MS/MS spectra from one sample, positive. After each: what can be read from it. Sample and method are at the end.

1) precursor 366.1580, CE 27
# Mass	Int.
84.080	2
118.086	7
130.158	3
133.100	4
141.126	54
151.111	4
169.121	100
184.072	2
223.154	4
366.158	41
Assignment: Low-mass fragments fit 118.086 C5H12NO2+. Ranked ion formulas (unconfirmed): C15H28NO7S+ (score 0.35, explains 91%). Elutes at 47 s.

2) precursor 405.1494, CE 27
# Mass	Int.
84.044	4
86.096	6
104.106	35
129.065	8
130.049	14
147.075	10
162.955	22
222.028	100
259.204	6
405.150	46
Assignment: Low-mass fragments fit 147.075 C5H11N2O3+, 130.049 C5H8NO3+, 129.065 C5H9N2O2+, 104.106 C5H14NO+, 86.096 C5H12N+. Elutes at 48 s.

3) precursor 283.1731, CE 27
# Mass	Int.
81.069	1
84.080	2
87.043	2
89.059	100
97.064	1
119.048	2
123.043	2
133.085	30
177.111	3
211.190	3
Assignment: Likely Hexaethylene glycol, OCCOCCOCCOCCOCCOCCO (C12H26O7, [M+H]+). Class: Organooxygen compounds. Elutes at 48 s.
Assigned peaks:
  133.085 C6H13O3+ from *CCOCCOCCO
  89.059 C4H9O2+ from *CCOCCO
Structure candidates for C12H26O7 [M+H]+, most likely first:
  Hexaethylene glycol, OCCOCCOCCOCCOCCOCCO: 0.82
  none of these: 0.18

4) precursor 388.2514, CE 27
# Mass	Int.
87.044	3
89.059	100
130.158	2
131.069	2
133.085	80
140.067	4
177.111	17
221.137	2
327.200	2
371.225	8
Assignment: Likely Octaethylene glycol, OCCOCCOCCOCCOCCOCCOCCOCCO (C16H34O9, [M+NH4]+). Class: Organooxygen compounds. Elutes at 49 s.
Assigned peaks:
  371.225 C16H35O9+ (NH3 lost)
  177.111 C8H17O4+ from *CCOCCOCCOCCO
  133.085 C6H13O3+ from *CCOCCOCCO
  89.059 C4H9O2+ from *CCOCCO
Structure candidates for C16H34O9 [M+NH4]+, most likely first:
  Octaethylene glycol, OCCOCCOCCOCCOCCOCCOCCOCCO: 0.89
  none of these: 0.11

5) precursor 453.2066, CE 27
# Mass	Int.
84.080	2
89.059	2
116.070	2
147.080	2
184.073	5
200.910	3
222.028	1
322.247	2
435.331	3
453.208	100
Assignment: Low-mass fragments fit 116.070 C5H10NO2+, 89.059 C4H9O2+, 84.080 C5H10N+. Elutes at 49 s.

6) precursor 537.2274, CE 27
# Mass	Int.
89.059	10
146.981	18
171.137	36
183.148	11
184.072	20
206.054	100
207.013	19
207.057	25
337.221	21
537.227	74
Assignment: Best ion formula, uncertain: C26H42KO7S+. This ion alone may not settle the call. The spectrum may be mixed. Elutes at 50 s.

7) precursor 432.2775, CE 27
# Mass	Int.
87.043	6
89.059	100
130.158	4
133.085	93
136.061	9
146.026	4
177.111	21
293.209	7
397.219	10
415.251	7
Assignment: Likely Nonaethylene glycol, OCCOCCOCCOCCOCCOCCOCCOCCOCCO (C18H38O10, [M+NH4]+). Class: Organooxygen compounds. Elutes at 50 s.
Assigned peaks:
  415.251 C18H39O10+ (NH3 lost)
  177.111 C8H17O4+ from *CCOCCOCCOCCO
  133.085 C6H13O3+ from *CCOCCOCCO
  89.059 C4H9O2+ from *CCOCCO
  87.043 C4H7O2+
Structure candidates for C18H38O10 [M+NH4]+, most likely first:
  Nonaethylene glycol, OCCOCCOCCOCCOCCOCCOCCOCCOCCO: 0.85
  none of these: 0.15

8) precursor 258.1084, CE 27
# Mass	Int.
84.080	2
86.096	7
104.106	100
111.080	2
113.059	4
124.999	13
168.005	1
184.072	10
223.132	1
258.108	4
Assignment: Ranked ion formulas (unconfirmed): C10H16N3O5+ (score 0.81, explains 79%). Top candidate: [M+H]+ of C10H15N3O5. Assuming C10H16N3O5+: main product ions: 113.059 C6H9O2+, 86.096 C5H12N+. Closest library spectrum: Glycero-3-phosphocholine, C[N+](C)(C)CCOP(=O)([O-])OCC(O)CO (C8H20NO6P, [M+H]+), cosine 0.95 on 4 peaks; too weak to name it. Elutes at 51 s.

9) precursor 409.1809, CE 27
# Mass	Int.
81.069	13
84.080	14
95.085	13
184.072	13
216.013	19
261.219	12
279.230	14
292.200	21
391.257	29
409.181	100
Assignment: Low-mass fragments fit 95.085 C7H11+, 84.080 C5H10N+, 81.069 C6H9+. The spectrum may be mixed. Elutes at 51 s.

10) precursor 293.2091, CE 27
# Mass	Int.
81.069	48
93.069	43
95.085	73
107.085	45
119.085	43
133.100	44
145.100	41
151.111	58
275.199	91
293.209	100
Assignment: Ion formula C18H29O3+; adduct and structure open. A better scan would help confirm this. Elutes at 52 s.
Assigned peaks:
  293.209 C18H29O3+ precursor
  275.199 C18H27O2+ (H2O lost)
  151.111 C10H15O+
  145.100 C11H13+
  133.100 C10H13+
  119.085 C9H11+
  107.085 C8H11+
  95.085 C7H11+
  93.069 C7H9+
  81.069 C6H9+

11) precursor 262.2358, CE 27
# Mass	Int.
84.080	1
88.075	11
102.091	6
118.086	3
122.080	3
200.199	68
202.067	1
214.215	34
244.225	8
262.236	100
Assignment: [M+H]+ of C14H31NO3; best candidate, uncertain: 2-[2-(2-hydroxyethoxy)ethyl-octylamino]ethanol, CCCCCCCCN(CCO)CCOCCO. Class: Organonitrogen compounds. A better scan would help confirm this. Elutes at 53 s.
Assigned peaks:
  262.236 C14H32NO3+ precursor
  244.225 C14H30NO2+ (H2O lost)
  214.215 C13H28NO+ (CH4O2 lost)
  200.199 C12H26NO+ (C2H6O2 lost)
  122.080 C4H12NO3+
  118.086 C5H12NO2+
  102.091 C5H12NO+
  88.075 C4H10NO+
Structure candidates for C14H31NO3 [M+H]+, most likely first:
  2-[2-(2-hydroxyethoxy)ethyl-octylamino]ethanol, CCCCCCCCN(CCO)CCOCCO: 0.60
  none of these: 0.40

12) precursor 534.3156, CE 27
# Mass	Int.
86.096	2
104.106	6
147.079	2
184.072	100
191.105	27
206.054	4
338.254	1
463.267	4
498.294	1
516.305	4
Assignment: Likely the lipid PC 18:2 (C26H48NO8P, [M+H]+). A better scan would help confirm this. Elutes at 54 s.
Assigned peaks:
  191.105 C12H15O2+
  184.072 C5H15NO4P+
  104.106 C5H14NO+

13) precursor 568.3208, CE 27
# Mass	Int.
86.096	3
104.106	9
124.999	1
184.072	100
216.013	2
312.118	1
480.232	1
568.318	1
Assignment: Low-mass fragments fit 104.106 C5H14NO+. Ranked ion formulas (unconfirmed): C26H51NO10P+ (score 0.23, explains 100%). Elutes at 56 s.

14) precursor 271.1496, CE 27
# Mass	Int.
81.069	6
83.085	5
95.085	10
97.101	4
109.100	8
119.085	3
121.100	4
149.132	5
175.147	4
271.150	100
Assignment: Low-mass fragments fit 121.100 C9H13+, 119.085 C9H11+, 109.100 C8H13+, 97.101 C7H13+, 95.085 C7H11+, 83.085 C6H11+, 81.069 C6H9+. Elutes at 57 s.

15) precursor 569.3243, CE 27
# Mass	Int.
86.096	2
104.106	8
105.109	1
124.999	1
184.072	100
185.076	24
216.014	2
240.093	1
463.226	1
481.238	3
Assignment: A weak lead: PC 18:1;O2, C26H50NO10P, [M+H]+. What was isolated is the M+1 isotope of that ion. Elutes at 57 s.

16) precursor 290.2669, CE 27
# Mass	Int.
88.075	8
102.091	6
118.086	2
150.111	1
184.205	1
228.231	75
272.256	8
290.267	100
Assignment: C16H36NO3+; most likely C16H35NO3 as [M+H]+. No structure assigned. Elutes at 57 s.
Assigned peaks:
  290.267 C16H36NO3+ precursor
  272.256 C16H34NO2+ (H2O lost)
  228.231 C14H30NO+ (C2H6O2 lost)
  102.091 C5H12NO+
  88.075 C4H10NO+
Structure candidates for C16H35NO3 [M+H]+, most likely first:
  N,N-bis(2-hydroxyethyl)dodecan-1-amine oxide, CCCCCCCCCCCC[N+]([O-])(CCO)CCO: 0.23
  2-[decyl-[2-(2-hydroxyethoxy)ethyl]amino]ethanol, CCCCCCCCCCN(CCO)CCOCCO: 0.21
  1-[bis(2-hydroxyethyl)amino]dodecan-2-ol, CCCCCCCCCCC(O)CN(CCO)CCO: 0.05
  none of these: 0.51

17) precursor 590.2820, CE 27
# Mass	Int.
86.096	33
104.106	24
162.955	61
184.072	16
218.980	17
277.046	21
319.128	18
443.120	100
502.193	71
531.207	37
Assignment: Best ion formula, uncertain: C26H50KNO9P+. This ion alone may not settle the call. Elutes at 59 s.
Assigned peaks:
  531.207 C23H41KO9P+ (C3H9N lost)
  502.193 C21H38KNO8P+ (C5H12O lost)
  218.980 C5H9KO5P+
  162.955 C2H5KO4P+
  104.106 C5H14NO+
  86.096 C5H12N+

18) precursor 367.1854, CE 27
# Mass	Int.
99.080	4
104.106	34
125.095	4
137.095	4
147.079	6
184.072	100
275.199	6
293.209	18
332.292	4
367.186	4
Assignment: Low-mass fragments fit 104.106 C5H14NO+. Ranked ion formulas (unconfirmed): C18H27N2O6+ (score 0.13, explains 83%). Elutes at 60 s.

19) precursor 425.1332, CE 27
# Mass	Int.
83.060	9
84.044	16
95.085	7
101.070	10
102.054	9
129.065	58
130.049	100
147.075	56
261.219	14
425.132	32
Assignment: Low-mass fragments fit 147.075 C5H11N2O3+, 130.049 C5H8NO3+, 129.065 C5H9N2O2+, 102.054 C4H8NO2+, 101.070 C4H9N2O+, 95.085 C7H11+, 84.044 C4H6NO+, 83.060 C4H7N2+. Ranked ion formulas (unconfirmed): C22H21N2O7+ (score 0.09, explains 89%). The spectrum may be mixed. Elutes at 61 s.

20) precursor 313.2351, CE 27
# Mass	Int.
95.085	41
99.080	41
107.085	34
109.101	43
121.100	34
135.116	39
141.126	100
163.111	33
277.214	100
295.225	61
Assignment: Ion formula C18H33O4+; adduct and structure open. A better scan would help confirm this. Elutes at 62 s.
Assigned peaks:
  295.225 C18H31O3+ (H2O lost)
  277.214 C18H29O2+ (2 H2O lost)
  163.111 C11H15O+
  141.126 C9H17O+
  135.116 C10H15+
  121.100 C9H13+
  109.101 C8H13+
  107.085 C8H11+
  99.080 C6H11O+
  95.085 C7H11+

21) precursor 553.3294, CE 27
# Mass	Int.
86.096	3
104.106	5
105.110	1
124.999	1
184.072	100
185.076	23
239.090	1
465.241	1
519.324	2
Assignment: A weak lead: PC 18:1;O, C26H50NO9P, [M+H]+. What was isolated is the M+1 isotope of that ion. Elutes at 62 s.

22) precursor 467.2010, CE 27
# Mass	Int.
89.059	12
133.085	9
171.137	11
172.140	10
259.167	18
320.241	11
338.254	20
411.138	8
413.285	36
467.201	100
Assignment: Low-mass fragments fit 89.059 C4H9O2+. Elutes at 62 s.

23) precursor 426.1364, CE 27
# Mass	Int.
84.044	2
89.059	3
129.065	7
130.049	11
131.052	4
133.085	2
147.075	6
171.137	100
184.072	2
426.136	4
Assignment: Low-mass fragments fit 147.075 C5H11N2O3+, 130.049 C5H8NO3+, 129.065 C5H9N2O2+. The spectrum may be mixed. Elutes at 63 s.

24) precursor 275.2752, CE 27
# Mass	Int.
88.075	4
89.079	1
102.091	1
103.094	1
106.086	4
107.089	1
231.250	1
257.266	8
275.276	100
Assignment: Unknown. Elutes at 64 s.

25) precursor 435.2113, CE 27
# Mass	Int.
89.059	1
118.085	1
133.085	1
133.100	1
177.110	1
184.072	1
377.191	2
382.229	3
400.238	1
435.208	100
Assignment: Low-mass fragments fit 133.100 C10H13+, 118.085 C5H12NO2+, 89.059 C4H9O2+. Elutes at 64 s.

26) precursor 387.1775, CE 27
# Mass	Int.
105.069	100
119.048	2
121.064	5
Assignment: [M+H]+ of C22H26O6; best candidate, uncertain: Cc1ccc(C2OC3COC(c4ccc(C)cc4)OC3C(C(O)CO)O2)cc1. Elutes at 64 s.
Assigned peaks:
  121.064 C8H9O+
  105.069 C8H9+
Structure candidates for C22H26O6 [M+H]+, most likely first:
  Cc1ccc(C2OC3COC(c4ccc(C)cc4)OC3C(C(O)CO)O2)cc1: 0.66
  Cc1ccccc1C1OC2COC(c3ccccc3C)OC2C(C(O)CO)O1: 0.03
  none of these: 0.31

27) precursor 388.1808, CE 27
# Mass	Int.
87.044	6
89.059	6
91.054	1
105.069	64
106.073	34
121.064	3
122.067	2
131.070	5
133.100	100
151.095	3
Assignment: Low-mass fragments fit 133.100 C10H13+, 105.069 C8H9+, 89.059 C4H9O2+, 87.044 C4H7O2+. Elutes at 65 s.

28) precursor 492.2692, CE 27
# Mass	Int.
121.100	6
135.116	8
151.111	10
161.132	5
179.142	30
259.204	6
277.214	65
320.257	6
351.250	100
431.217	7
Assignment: Best ion formula, uncertain: C23H43NO8P+. Elutes at 68 s.
Assigned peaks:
  431.217 C21H36O7P+ (C2H7NO lost)
  351.250 C21H35O4+
  320.257 C20H34NO2+
  277.214 C18H29O2+
  259.204 C18H27O+
  179.142 C12H19O+
  161.132 C12H17+
  151.111 C10H15O+
  135.116 C10H15+
  121.100 C9H13+

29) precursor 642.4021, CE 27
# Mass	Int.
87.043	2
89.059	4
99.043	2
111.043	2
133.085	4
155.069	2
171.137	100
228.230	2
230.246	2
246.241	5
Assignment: Ranked ion formulas (unconfirmed): C37H56NO8+ (score 0.19, explains 100%). Elutes at 68 s.

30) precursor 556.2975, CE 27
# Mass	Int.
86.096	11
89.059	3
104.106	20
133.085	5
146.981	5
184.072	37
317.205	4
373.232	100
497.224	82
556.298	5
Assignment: Likely the lipid PC 18:2 (C26H48NO8P, [M+Na]+). This ion alone may not settle the call. Elutes at 68 s.
Assigned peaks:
  556.298 C26H48NNaO8P+ precursor
  497.224 C23H39NaO8P+ (C3H9N lost)
  317.205 C18H30NaO3+
  146.981 C2H5NaO4P+
  133.085 C6H13O3+
  104.106 C5H14NO+
  86.096 C5H12N+

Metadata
Sample origin: Helicoverpa armigera
Instrument: Thermo Fusion Tribrid Orbitrap
This injection: treatment: artificial diet with rCanPI-7 protease inhibitor; method: positive mode; material: whole larvae; medium: artificial diet; time: late response (48 h); chromatography: Reversed phase; ACQUITY UPLC HSS T3 (100 x 2.1mm,1.8um)
Dataset: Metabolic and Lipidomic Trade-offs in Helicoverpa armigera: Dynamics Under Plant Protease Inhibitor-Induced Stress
